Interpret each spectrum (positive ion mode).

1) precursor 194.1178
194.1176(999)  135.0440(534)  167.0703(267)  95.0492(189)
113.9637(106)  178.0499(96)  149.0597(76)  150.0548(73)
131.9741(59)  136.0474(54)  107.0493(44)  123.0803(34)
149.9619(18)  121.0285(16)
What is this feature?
Ion C11H16NO2+, likely [M+H]+ of C11H15NO2; structure open. Retention time: 296 s.
Peak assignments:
  194.1176 = precursor
  150.0548 = C8H8NO2+ (C3H8 lost)
  149.0597 = C9H9O2+ (C2H7N lost)
  135.0440 = C8H7O2+ (C3H9N lost)
  123.0803 = C8H11O+ (C3H5NO lost)
  107.0493 = C7H7O+ (C4H9NO lost)
  95.0492 = C6H7O+ (C5H9NO lost)

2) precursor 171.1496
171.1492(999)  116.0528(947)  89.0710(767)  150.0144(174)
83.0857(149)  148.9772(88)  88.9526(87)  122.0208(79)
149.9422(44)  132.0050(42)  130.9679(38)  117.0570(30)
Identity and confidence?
Best ion formula, uncertain: C9H19N2O+. A better scan would help confirm this. Retention time: 298 s.

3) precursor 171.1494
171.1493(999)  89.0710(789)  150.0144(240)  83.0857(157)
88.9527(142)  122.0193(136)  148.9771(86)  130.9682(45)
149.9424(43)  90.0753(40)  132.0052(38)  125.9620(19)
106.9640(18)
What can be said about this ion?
Ion C9H19N2O+, likely [M+H]+ of C9H18N2O; structure open. A better scan would help confirm this. Retention time: 292 s.
Peak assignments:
  171.1493 = precursor
  89.0710 = C3H9N2O+ (C6H10 lost)
  83.0857 = C6H11+ (C3H8N2O lost)

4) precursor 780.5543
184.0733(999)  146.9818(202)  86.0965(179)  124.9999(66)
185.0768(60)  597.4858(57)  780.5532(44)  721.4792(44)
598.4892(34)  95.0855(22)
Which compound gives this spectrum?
Probably PC 36:5, C44H78NO8P, as [M+H]+. Retention time: 302 s.
Peak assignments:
  780.5532 = precursor
  721.4792 = C41H70O8P+ (C3H9N lost)
  184.0733 = C5H15NO4P+
  124.9999 = C2H6O4P+
  86.0965 = C5H12N+

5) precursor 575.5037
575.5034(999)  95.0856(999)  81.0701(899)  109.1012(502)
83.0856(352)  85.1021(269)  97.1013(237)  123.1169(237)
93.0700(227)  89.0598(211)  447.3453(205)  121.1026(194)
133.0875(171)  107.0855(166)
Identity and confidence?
Ion C37H67O4+, likely [M+H-H2O]+ of C37H68O5; structure open. Class: Glycerolipids. Retention time: 310 s.
Peak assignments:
  575.5034 = precursor
  447.3453 = C28H47O4+
  123.1169 = C9H15+
  109.1012 = C8H13+
  107.0855 = C8H11+
  97.1013 = C7H13+
  95.0856 = C7H11+
  93.0700 = C7H9+
  85.1021 = C6H13+
  83.0856 = C6H11+
  81.0701 = C6H9+

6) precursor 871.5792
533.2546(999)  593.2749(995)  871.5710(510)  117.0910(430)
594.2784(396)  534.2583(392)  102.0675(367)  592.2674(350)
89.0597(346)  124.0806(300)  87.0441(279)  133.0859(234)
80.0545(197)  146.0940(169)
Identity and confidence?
By mass alone: 133.0859 C6H13O3+, 117.0910 C6H13O2+, 89.0597 C4H9O2+, 87.0441 C4H7O2+. Retention time: 410 s.

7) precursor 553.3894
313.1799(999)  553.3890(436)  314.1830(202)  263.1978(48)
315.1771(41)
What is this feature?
Ion C30H58NaO5S+, likely [M+Na]+ of C30H58O5S; structure open. Retention time: 395 s.
Peak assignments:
  553.3890 = precursor
  313.1799 = C15H30NaO3S+
  263.1978 = C15H28NaO2+
Possible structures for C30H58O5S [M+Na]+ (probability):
  Didodecyl 3,3'-sulphinylbispropionate, CCCCCCCCCCCCOC(=O)CC[S+]([O-])CCC(=O)OCCCCCCCCCCCC, p=37%
  not listed, p=63%

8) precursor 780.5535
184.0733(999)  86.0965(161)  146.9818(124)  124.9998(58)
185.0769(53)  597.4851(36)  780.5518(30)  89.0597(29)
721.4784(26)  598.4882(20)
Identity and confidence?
Probably PC 36:5, C44H78NO8P, as [M+H]+. Retention time: 314 s.
Peak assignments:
  780.5518 = precursor
  184.0733 = C5H15NO4P+
  124.9998 = C2H6O4P+
  86.0965 = C5H12N+

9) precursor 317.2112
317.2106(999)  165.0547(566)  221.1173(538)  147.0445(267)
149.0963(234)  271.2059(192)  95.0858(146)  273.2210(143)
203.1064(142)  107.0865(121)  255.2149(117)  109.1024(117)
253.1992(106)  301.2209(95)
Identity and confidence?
Best ion formula, uncertain: C20H29O3+. Retention time: 304 s.
Peak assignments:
  317.2106 = precursor
  273.2210 = C19H29O+ (CO2 lost)
  271.2059 = C19H27O+ (CH2O2 lost)
  221.1173 = C13H17O3+ (C7H12 lost)
  203.1064 = C13H15O2+
  165.0547 = C9H9O3+
  149.0963 = C10H13O+
  147.0445 = C9H7O2+
  107.0865 = C8H11+
  95.0858 = C7H11+

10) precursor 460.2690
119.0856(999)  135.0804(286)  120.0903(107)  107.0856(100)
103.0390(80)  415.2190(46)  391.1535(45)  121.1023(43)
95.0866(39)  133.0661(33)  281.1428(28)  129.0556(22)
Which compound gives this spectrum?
Ion C26H38NO6+, likely [M+NH4]+ of C26H34O6; structure open. A better scan would help confirm this. Retention time: 297 s.
Peak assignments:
  135.0804 = C9H11O+
  119.0856 = C9H11+
  107.0856 = C8H11+
  103.0390 = C4H7O3+

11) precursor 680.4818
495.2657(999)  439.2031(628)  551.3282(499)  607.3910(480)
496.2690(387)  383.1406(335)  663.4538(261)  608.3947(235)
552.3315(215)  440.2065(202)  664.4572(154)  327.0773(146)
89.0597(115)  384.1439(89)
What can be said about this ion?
[M+NH4]+ of C42H63O4P, probably Tris(2,4-di-tert-butylphenyl)phosphate, CC(C)(C)c1ccc(OP(=O)(Oc2ccc(C(C)(C)C)cc2C(C)(C)C)Oc2ccc(C(C)(C)C)cc2C(C)(C)C)c(C(C)(C)C)c1. Class: Organic phosphoric acids and derivatives. Retention time: 348 s.
Peak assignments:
  663.4538 = C42H64O4P+ (NH3 lost)
  607.3910 = C38H56O4P+ (C4H11N lost)
  551.3282 = C34H48O4P+
  495.2657 = C30H40O4P+
  439.2031 = C26H32O4P+
  383.1406 = C22H24O4P+
  327.0773 = C18H16O4P+
Possible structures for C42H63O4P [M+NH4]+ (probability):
  Tris(2,4-di-tert-butylphenyl)phosphate, CC(C)(C)c1ccc(OP(=O)(Oc2ccc(C(C)(C)C)cc2C(C)(C)C)Oc2ccc(C(C)(C)C)cc2C(C)(C)C)c(C(C)(C)C)c1, p=84%
  not listed, p=16%

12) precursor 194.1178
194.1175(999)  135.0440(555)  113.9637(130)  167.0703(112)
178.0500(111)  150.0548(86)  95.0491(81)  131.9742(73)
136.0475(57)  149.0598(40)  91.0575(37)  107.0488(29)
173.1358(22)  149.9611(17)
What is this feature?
Ion C11H16NO2+, likely [M+H]+ of C11H15NO2; structure open. Retention time: 302 s.
Peak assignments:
  194.1175 = precursor
  150.0548 = C8H8NO2+ (C3H8 lost)
  149.0598 = C9H9O2+ (C2H7N lost)
  135.0440 = C8H7O2+ (C3H9N lost)
  107.0488 = C7H7O+ (C4H9NO lost)
  95.0491 = C6H7O+ (C5H9NO lost)

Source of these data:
Sample origin: Zea mays with Bacillus subtilis
Instrument: Q-Exactive
Preparation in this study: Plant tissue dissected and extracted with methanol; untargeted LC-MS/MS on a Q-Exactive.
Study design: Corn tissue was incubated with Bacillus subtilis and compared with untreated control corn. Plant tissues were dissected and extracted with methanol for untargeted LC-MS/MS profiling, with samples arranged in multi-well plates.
Material: corn plant tissue
Treatment: Bacillus subtilis inoculation
Extract: methanol
Project: Corn-Bacillus Interaction V
